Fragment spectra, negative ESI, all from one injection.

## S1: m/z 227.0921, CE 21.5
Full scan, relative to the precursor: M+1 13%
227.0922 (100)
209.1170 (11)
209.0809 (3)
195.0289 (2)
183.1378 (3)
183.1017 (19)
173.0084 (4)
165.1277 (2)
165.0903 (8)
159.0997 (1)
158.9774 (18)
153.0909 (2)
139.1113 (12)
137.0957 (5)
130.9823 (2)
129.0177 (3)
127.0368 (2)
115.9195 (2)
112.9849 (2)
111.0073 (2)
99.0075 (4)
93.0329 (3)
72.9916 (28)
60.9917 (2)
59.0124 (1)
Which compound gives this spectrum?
Precursor loses H2O to 209.0809, CO2 to 183.1017. tR 1.0 min.

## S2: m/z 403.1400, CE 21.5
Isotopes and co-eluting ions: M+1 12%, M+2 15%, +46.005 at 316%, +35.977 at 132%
403.1406 (100) C21H23O8- (precursor)
354.6710 (1)
272.7406 (1)
261.1350 (3)
241.0871 (5) C15H13O3-
223.0758 (26) C15H11O2-
218.1364 (1)
197.0822 (2) C10H13O4-
195.1035 (2) C11H15O3-
187.0971 (2) C9H15O4-
169.0860 (4) C9H13O3-
159.1018 (3) C8H15O3-
125.0958 (2)
119.0334 (2)
113.0228 (2)
101.0230 (3)
89.0229 (2)
71.0124 (2)
59.9873 (1)
Identity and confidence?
Likely formula C21H24O8 ([M-H]-, ion C21H23O8-). Confidence 0.79. tR 1.0 min.

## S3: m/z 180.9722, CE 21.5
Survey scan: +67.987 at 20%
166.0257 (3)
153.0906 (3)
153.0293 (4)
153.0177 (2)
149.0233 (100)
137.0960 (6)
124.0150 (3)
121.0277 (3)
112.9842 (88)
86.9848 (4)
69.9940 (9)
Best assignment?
Likely inorganic or metal-containing ion. This scan alone may not settle the call. Confidence 0.78. tR 1.0 min.

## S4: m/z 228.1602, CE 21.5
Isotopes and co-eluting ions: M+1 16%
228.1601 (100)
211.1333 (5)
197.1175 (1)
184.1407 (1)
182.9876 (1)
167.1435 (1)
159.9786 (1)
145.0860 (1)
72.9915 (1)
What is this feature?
Precursor loses NH3 to 211.1333, CH5N to 197.1175. Formula candidates: C12H22NO3- (score 0.70, explains 27%). If right, neutral C12H23NO3, [M-H]-. If C12H22NO3-: fragment formulas: 211.1333 C12H19O3-, 197.1175 C11H17O3-, 167.1435 C11H19O-, 145.0860 C7H13O3-. tR 1.0 min.

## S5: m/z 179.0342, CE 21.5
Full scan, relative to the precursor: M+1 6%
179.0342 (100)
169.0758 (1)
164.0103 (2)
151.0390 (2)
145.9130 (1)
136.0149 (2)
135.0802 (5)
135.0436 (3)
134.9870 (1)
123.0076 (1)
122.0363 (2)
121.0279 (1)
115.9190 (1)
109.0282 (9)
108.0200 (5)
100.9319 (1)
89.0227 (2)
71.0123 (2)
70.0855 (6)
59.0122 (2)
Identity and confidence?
Precursor loses CO to 151.0390, CO2 to 135.0436. tR 1.0 min.

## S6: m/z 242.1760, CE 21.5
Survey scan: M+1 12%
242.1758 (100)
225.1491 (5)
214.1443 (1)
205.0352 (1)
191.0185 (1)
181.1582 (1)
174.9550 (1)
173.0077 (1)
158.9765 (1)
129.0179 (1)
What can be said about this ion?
Tentative composition C13H24NO3-. This scan alone may not settle the call. tR 1.0 min.

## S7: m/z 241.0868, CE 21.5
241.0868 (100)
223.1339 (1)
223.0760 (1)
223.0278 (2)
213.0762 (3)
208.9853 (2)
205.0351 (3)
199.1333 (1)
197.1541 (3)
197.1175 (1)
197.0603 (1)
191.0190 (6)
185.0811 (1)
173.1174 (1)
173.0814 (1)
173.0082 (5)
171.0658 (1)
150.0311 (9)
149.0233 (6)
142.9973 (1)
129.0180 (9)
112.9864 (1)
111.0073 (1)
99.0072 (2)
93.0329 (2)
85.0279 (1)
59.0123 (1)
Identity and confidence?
The ion is C15H13O3-. May be an in-source fragment. The spectrum may be mixed. tR 1.0 min.

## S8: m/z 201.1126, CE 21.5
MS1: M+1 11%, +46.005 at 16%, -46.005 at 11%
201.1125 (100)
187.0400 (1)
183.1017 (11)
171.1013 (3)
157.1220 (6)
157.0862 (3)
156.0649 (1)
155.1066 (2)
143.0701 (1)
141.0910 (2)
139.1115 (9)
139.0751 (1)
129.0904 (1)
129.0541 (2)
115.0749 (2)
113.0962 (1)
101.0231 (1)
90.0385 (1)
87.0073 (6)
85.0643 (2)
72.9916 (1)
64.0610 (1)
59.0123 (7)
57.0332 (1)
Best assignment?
The ion is C10H17O4-. tR 1.0 min.

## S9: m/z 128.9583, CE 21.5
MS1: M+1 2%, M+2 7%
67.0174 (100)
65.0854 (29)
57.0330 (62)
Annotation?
Likely inorganic or metal-containing ion. This scan alone may not settle the call. Confidence 0.78. tR 1.0 min.

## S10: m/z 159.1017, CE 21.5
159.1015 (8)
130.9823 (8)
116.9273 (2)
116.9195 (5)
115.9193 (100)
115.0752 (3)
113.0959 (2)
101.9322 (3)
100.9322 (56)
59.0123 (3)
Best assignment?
Likely inorganic or metal-containing ion. Confidence 0.80. The spectrum may be mixed. tR 1.0 min.

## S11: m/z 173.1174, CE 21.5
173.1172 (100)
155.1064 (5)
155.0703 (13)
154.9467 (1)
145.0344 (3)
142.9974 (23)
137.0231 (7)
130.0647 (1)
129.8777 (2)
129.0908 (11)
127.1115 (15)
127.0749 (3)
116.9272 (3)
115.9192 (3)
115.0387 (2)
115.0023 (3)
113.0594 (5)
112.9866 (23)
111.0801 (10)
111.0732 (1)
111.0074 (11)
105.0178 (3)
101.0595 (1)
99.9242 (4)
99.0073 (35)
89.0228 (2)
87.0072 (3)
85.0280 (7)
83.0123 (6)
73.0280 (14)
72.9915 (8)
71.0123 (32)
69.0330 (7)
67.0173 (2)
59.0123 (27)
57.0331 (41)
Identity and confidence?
Precursor loses CH2O2 to 127.1115. The spectrum may be mixed. tR 1.0 min.

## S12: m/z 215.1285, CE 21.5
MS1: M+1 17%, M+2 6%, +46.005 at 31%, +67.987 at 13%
215.1283 (100) C11H19O4- (precursor)
198.1212 (1)
197.1177 (12) C11H17O3- (loss of H2O)
197.0818 (4)
182.9777 (1)
171.1381 (5) C10H19O2- (loss of CO2)
171.1018 (3) C9H15O3- (loss of C2H4O)
169.0854 (2)
153.1279 (4) C10H17O- (loss of CH2O3)
153.0908 (5)
147.0654 (1) C6H11O4- (loss of C5H8)
143.0698 (2)
128.9582 (1)
115.0387 (2)
111.0076 (1)
101.0594 (4)
71.0488 (1)
59.0123 (2)
Identity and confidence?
Likely formula C11H20O4 ([M-H]-, ion C11H19O4-). Confidence 0.72. tR 1.0 min.

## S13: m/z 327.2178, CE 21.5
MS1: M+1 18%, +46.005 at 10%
327.2174 (100) C18H31O5- (precursor)
310.1079 (4)
309.2064 (7) C18H29O4- (loss of H2O)
309.1733 (1)
291.1960 (2) C18H27O3- (loss of 2 H2O)
283.1899 (1)
281.1732 (1)
251.1658 (1) C15H23O3- (loss of C3H8O2)
227.1284 (2) C12H19O4-
213.1125 (1) C11H17O4-
209.1172 (5) C12H17O3-
201.1126 (4) C10H17O4-
197.1177 (2) C11H17O3-
185.1176 (1) C10H17O3-
174.9549 (1)
171.1017 (16) C9H15O3-
166.9665 (1)
155.1069 (4) C9H15O2-
137.0958 (2)
116.0864 (1)
112.9839 (2)
58.0714 (1)
Which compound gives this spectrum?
Tentatively the lipid FA 18:2;O3 (C18H32O5, [M-H]-). Confidence 0.65. tR 1.0 min.

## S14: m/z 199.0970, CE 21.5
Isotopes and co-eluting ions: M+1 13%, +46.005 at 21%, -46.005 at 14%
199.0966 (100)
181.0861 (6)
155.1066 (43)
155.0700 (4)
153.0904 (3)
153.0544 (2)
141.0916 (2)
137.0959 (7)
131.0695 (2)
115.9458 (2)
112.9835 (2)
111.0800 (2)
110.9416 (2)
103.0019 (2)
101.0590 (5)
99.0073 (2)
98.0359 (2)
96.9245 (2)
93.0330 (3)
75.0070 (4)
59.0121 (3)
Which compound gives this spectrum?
The ion is C10H15O4-. This scan alone may not settle the call. tR 1.0 min.

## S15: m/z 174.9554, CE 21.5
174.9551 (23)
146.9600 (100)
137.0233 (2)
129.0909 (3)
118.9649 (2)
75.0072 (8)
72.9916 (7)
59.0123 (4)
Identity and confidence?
Likely inorganic or metal-containing ion. Confidence 0.80. The spectrum may be mixed. tR 1.0 min.

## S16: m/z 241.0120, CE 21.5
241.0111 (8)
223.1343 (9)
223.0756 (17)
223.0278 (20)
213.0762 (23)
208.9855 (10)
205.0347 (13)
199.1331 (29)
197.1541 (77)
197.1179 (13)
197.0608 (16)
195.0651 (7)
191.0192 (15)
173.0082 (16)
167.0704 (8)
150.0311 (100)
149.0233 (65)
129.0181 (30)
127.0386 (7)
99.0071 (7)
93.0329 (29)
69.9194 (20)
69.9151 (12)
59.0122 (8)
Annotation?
Tentative composition C7H10ClO7-. Another ion of the same compound would help confirm this. The spectrum may be mixed. tR 1.1 min.

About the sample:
Sample origin: Solanum lycopersicum
Acquired on: Thermo Q Exactive Plus Orbitrap
Sample: strain: Moneymaker; treatment: hypoxia (48 h waterlogging); material: roots; extract: isopropanol/chloroform/methanol lipid extraction; method: C30 reversed phase, negative mode; chromatography: Reversed phase; Thermo Accucore C30 (150 x 2.1mm,2.6um)
Project: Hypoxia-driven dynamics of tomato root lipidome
